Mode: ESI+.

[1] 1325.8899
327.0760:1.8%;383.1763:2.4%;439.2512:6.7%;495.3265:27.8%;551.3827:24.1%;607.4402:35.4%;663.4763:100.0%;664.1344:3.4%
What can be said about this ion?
Tentative composition C84H127O8P2+. This ion alone may not settle the call. Some main peaks are unassigned, so the spectrum may be mixed. Eluted at 3534 s.

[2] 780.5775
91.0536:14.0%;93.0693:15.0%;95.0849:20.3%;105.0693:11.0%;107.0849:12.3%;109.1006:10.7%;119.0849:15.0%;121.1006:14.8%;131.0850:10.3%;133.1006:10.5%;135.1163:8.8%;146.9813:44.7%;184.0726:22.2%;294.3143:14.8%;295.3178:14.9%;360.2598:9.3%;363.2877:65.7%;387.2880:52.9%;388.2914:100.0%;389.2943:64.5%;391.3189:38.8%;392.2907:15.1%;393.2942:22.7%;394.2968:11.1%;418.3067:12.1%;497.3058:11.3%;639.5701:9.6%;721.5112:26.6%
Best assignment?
By mass alone: 135.1163 C10H15+, 133.1006 C10H13+, 131.0850 C10H11+, 121.1006 C9H13+, 119.0849 C9H11+, 109.1006 C8H13+, 107.0849 C8H11+, 105.0693 C8H9+, 95.0849 C7H11+, 93.0693 C7H9+, 91.0536 C7H7+. No formula scored well. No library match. Eluted at 3572 s.

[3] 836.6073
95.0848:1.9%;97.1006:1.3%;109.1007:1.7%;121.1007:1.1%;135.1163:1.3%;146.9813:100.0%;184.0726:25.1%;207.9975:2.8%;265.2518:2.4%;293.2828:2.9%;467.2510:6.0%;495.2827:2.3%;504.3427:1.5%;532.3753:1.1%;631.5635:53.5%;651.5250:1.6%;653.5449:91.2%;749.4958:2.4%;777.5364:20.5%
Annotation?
C46H88NNaO8P+; most likely C46H88NO8P as [M+Na]+. No structure assigned. Likely class: Glycerophospholipids. This scan alone may not settle the call. (p = 0.76). Eluted at 3562 s.
Annotated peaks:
- 146.9813 C2H5NaO4P+
- 467.2510 C23H41NaO6P+
- 777.5364 C43H79NaO8P+ loss of C3H9N

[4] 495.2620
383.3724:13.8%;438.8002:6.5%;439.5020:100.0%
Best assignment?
Composition C30H40O4P+; not identified further. This scan alone may not settle the call. Some main peaks are unassigned, so the spectrum may be mixed. Eluted at 3533 s.

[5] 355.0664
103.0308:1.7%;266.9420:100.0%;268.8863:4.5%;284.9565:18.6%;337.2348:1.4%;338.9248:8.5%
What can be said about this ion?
Likely inorganic or metal-containing ion. (p = 0.80). Eluted at 3534 s.

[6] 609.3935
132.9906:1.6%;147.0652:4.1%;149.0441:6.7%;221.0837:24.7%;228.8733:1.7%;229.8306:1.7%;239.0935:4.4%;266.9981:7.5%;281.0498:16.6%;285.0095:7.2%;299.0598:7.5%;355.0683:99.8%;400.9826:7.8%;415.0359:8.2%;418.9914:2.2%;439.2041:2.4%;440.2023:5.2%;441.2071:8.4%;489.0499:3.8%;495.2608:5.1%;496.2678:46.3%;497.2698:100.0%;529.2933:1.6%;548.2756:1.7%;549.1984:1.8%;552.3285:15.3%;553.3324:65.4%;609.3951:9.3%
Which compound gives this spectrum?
Losses from the precursor: C4H8 to 553.3324. By mass alone: 149.0441 C5H9O5+. No formula scored well. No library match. Eluted at 3534 s.

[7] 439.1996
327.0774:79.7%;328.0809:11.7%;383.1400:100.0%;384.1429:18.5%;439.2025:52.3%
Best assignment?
Tentative composition C26H32O4P+. May be an in-source fragment. (p = 0.78). Eluted at 3540 s.
Annotated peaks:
- 327.0774 C18H16O4P+
- 383.1400 C22H24O4P+ loss of C4H8
- 439.2025 C26H32O4P+ precursor

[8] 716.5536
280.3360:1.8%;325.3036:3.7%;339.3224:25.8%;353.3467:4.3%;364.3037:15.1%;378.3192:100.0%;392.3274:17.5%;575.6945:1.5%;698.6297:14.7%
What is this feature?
Composition C40H79NO7P+; not identified further. This scan alone may not settle the call. Eluted at 3555 s.

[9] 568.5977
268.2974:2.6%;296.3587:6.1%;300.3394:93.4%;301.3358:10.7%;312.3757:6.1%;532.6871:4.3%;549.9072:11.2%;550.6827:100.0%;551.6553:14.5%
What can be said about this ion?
Composition C37H78NO2+; not identified further. This scan alone may not settle the call. Eluted at 3586 s.

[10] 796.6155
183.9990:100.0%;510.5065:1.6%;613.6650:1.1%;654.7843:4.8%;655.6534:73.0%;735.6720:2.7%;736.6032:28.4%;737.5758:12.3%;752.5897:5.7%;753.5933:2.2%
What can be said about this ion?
Tentative composition C46H87NO7P+. This scan alone may not settle the call. Eluted at 3541 s.

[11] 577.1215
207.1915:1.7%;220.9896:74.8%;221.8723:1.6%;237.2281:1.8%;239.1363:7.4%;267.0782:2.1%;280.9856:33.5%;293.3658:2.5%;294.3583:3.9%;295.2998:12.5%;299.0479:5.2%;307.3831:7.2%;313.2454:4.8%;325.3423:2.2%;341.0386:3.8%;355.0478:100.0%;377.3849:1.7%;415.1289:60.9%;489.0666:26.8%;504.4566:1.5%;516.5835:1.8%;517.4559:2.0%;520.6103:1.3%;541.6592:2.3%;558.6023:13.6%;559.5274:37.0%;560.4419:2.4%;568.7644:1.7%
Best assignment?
Likely siloxane background ion. This scan alone may not settle the call. (p = 0.93). Eluted at 3531 s.

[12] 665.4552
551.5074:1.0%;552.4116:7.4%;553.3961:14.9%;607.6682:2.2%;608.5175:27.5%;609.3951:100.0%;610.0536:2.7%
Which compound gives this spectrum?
Tentative composition C42H64O4P+. The selected precursor is its M+2 isotope peak. Eluted at 3530 s.

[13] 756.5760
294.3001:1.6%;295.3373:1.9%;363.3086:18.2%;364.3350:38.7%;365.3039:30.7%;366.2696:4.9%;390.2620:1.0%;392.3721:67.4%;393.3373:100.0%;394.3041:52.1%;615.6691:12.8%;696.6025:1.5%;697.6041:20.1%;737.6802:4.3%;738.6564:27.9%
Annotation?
Composition C43H81NO7P+; not identified further. The selected precursor is its M+2 isotope peak. Eluted at 3570 s.

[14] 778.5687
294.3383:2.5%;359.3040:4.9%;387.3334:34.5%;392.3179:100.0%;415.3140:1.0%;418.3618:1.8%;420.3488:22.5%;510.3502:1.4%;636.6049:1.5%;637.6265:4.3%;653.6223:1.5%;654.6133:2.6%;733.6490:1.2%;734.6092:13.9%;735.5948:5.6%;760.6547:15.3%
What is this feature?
Tentative composition C45H81NO7P+. Eluted at 3584 s.

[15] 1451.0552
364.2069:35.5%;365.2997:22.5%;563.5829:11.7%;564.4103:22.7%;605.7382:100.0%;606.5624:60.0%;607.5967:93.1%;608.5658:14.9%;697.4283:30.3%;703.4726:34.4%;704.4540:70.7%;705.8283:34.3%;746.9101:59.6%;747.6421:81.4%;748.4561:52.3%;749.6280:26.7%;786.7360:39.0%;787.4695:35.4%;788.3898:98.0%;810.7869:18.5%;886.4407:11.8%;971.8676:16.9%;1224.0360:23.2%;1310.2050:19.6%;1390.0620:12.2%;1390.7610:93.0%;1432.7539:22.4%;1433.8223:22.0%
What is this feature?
Tentative composition C79H154NO17P2+. This scan alone may not settle the call. Some main peaks are unassigned, so the spectrum may be mixed. Eluted at 3538 s.

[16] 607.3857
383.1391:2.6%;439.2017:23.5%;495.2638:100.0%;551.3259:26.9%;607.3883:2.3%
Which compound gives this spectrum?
C38H56O4P+; most likely C38H55O4P as [M+H]+. No structure assigned. Likely class: Organic phosphoric acids and derivatives. (p = 0.88). Eluted at 3542 s.
Annotated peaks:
- 439.2017 C26H32O4P+
- 495.2638 C30H40O4P+
- 551.3259 C34H48O4P+ loss of C4H8
- 607.3883 C38H56O4P+ precursor
Candidates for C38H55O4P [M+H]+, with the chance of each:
- CC(C)(C)c1ccc(OP(=O)(Oc2ccc(C(C)(C)C)cc2C(C)(C)C)Oc2ccc(C(C)(C)C)cc2C(C)(C)C)cc1 (in silico) 0.16
- (2-tert-butylphenyl) bis(2,4-ditert-butylphenyl) phosphate, CC(C)(C)c1ccc(OP(=O)(Oc2ccccc2C(C)(C)C)Oc2ccc(C(C)(C)C)cc2C(C)(C)C)c(C(C)(C)C)c1 0.04
- something else 0.80

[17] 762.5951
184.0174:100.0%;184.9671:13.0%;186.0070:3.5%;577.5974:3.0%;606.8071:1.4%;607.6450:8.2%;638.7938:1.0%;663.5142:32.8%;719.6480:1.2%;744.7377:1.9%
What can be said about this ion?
Tentative composition C42H85NO8P+. Eluted at 3564 s.

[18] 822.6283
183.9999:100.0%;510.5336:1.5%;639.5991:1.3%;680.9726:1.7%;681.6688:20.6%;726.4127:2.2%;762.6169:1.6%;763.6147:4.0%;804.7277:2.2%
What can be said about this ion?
A weak lead: PC O-40:5, C48H88NO7P, [M+H]+. This scan alone may not settle the call. (p = 0.56). Eluted at 3545 s.
Annotated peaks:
- 183.9999 C3H7NO6P+

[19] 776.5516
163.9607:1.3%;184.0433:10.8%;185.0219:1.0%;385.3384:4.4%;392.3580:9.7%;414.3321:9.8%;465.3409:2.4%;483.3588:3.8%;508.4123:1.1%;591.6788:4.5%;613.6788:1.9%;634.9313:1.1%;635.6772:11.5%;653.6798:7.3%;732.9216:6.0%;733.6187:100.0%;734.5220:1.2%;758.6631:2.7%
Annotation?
Tentative composition C45H79NO7P+. This scan alone may not settle the call. Some main peaks are unassigned, so the spectrum may be mixed. Eluted at 3571 s.

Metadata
Source: Homo sapiens
Acquired on: LTQ Orbitrap Velos
Method: lipidomics, positive mode
Treatment: icMERS-CoV infection
Time: 18 hours
Material: Calu-3 2B4 cells
Project: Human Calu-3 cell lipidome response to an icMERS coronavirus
